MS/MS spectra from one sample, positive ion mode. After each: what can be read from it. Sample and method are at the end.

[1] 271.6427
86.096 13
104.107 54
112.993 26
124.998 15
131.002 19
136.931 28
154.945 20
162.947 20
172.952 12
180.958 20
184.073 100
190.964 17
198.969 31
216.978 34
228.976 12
No formula scored well. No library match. RT = 6.4 min

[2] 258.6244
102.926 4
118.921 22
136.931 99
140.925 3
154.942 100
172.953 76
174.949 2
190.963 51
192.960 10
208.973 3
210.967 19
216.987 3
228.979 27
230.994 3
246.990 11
Reads as inorganic or metal-containing ion. RT = 6.8 min

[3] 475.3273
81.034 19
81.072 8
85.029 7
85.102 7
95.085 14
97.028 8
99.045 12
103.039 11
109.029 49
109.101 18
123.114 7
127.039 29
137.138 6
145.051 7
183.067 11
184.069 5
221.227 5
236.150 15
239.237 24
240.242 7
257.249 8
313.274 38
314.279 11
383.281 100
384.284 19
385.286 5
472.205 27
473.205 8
Losses from the precursor: C6H10O5 to 313.274. Candidate ion formulas, none certain: C25H47O8+ (67% of fragment height). If right, neutral C25H46O8, [M+H]+. Assuming C25H47O8+: fragment formulas: 383.281 C22H39O5+, 313.274 C19H37O3+, 257.249 C16H33O2+, 239.237 C16H31O+, 221.227 C16H29+, 183.067 C9H11O4+, 145.051 C6H9O4+, 127.039 C6H7O3+, 109.101 C8H13+, 109.029 C6H5O2+, 103.039 C4H7O3+, 99.045 C5H7O2+, 97.028 C5H5O2+, 85.102 C6H13+, 85.029 C4H5O2+, 81.034 C5H5O+. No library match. RT = 7.4 min

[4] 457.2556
95.086 3
98.985 4 H4O4P+
109.102 3
155.010 13 C3H8O5P+
173.021 6 C3H10O6P+
211.207 5 C14H27O+
229.217 3
247.059 2
285.243 100 C17H33O3+
286.246 16
287.247 3
Tentatively the lipid LPG 14:0 (C20H41O9P, [M+H]+). RT = 6.5 min

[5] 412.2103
86.098 5 C5H12N+
104.107 21 C5H14NO+
109.101 4
125.000 10 C2H6O4P+
184.074 100 C5H15NO4P+
185.077 6
229.144 5 C12H21O4+
394.201 3
412.210 14 precursor
Tentatively the lipid LPC 9:1;O (C17H34NO8P, [M+H]+). RT = 3.5 min

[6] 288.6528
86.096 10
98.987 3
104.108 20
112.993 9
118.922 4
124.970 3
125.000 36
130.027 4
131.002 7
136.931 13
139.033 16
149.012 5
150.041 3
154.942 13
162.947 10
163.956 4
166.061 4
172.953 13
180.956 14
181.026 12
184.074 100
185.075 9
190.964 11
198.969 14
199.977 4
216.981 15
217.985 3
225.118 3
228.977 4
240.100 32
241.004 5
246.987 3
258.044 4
Low-mass fragments fit 86.096 C5H12N+. No formula scored well. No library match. RT = 6.9 min

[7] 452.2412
86.097 4
104.107 18 C5H14NO+
125.000 8 C2H6O4P+
140.067 2
184.073 100 C5H15NO4P+
185.078 8
269.179 3
434.234 6
452.241 20 precursor
Tentatively the lipid LPC 12:2;O (C20H38NO8P, [M+H]+). RT = 4.4 min

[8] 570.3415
104.109 25
184.073 100 C9H12O4+•
185.078 9
258.109 6
412.211 11 C17H35NO8P+
452.237 7
516.313 5 C26H47NO7P+ (loss of 3 H2O)
534.322 7 C26H49NO8P+ (loss of 2 H2O)
535.322 5
552.329 20
553.334 6
570.340 40 precursor
Tentatively the lipid LPC 18:1;O3 (C26H52NO10P, [M+H]+). RT = 4.5 min

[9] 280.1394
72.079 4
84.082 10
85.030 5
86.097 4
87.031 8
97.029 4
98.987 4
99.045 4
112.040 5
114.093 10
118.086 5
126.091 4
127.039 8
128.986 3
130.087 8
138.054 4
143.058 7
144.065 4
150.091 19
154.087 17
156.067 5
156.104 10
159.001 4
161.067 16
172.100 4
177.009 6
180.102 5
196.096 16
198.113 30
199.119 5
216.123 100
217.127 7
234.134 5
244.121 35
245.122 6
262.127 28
Losses from the precursor: CH2O2 + H2O to 216.123. Low-mass fragments fit 130.087 C6H12NO2+. No formula scored well. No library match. RT = 0.3 min

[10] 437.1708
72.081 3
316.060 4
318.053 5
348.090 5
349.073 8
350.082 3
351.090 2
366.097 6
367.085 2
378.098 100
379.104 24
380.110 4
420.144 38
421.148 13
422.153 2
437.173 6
Losses from the precursor: NH3 to 420.144, C3H9N to 378.098. Candidate ion formulas, none certain: C24H25N2O6+ (58% of fragment height). Assuming C24H25N2O6+: fragment formulas: 420.144 C24H22NO6+, 378.098 C21H16NO6+, 366.097 C20H16NO6+, 349.073 C20H13O6+. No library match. RT = 4.2 min

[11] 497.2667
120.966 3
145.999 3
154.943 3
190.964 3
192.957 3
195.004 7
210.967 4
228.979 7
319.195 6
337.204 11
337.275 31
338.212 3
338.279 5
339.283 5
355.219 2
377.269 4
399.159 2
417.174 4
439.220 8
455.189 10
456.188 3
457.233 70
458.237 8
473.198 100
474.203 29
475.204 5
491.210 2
Tentative composition C24H43NaO7P+. This ion alone may not settle the call. Some main peaks are unassigned, so the spectrum may be mixed. RT = 6.8 min

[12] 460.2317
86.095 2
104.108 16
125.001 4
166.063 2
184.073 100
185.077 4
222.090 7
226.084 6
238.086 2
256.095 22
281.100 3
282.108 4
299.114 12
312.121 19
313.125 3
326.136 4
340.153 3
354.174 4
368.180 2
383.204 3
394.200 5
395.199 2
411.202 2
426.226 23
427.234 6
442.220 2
Low-mass fragments fit 104.108 C5H14NO+. Often a marker: 104.108 (choline); isomers are possible. Candidate ion formulas, none certain: C23H35NNaO7+ (87% of fragment height). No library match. RT = 3.8 min

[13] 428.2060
86.095 5
104.107 17 C5H14NO+
125.000 8 C2H6O4P+
184.074 100 C5H15NO4P+
185.078 4
245.143 8
258.115 4
410.198 5
428.206 17 precursor
Likely the lipid LPC 9:1;O2 (C17H34NO9P, [M+H]+). RT = 3.5 min

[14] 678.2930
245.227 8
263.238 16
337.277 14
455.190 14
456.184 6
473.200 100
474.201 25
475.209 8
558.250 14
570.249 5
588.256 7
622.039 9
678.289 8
Candidate ion formulas, none certain: C38H48NO6S2+ (93% of fragment height). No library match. RT = 6.7 min

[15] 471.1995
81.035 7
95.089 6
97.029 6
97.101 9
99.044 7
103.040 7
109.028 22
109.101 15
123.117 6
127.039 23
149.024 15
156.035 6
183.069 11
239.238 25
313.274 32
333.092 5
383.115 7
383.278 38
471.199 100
Low-mass fragments fit 123.117 C9H15+, 109.101 C8H13+, 97.101 C7H13+, 97.029 C5H5O2+. No formula scored well. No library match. RT = 7.5 min

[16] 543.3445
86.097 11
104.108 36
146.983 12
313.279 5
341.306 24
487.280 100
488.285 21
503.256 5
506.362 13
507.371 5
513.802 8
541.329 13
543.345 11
Low-mass fragments fit 104.108 C5H14NO+, 86.097 C5H12N+. Often a marker: 104.108 (choline); isomers are possible. No formula scored well. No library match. RT = 7.7 min

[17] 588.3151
106.069 5
122.060 16 C7H8NO+
140.074 10
152.071 20 C8H10NO2+
188.093 50 C8H14NO4+
189.097 6
206.103 10 C8H16NO5+
220.039 7 C7H11NO5P+
285.243 100 C17H33O3+
286.247 21
294.072 7
486.265 12 C24H41NO7P+
487.274 6
504.273 37 C24H43NO8P+ (loss of CH8O4)
505.276 13
534.283 6 C25H45NO9P+ (loss of 3 H2O)
552.292 4
558.015 12
570.301 4
C25H51NO12P+; most likely C25H50NO12P as [M+H]+. No structure assigned. Class: Glycerophospholipids. RT = 6.2 min

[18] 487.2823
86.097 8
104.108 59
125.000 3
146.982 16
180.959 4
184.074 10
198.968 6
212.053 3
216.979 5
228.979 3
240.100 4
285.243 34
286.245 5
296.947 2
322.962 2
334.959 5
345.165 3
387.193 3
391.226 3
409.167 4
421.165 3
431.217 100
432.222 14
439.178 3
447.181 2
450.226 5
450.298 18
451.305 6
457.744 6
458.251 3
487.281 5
Low-mass fragments fit 104.108 C5H14NO+, 86.097 C5H12N+. Often a marker: 104.108 (choline); isomers are possible. No formula scored well. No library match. RT = 6.4 min

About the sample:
Source given for the study: food metagenome
MS platform: maXis
Study design: A large collection of diverse food and beverage samples analysed by untargeted LC-MS/MS under the Global FoodOmics protocol. The data are used to build a food chemical inventory and molecular family trees (Qemistree). There is no experimental intervention.
Sample metadata: material: brown rice
Data set: GFOP - subsets - Qemistree
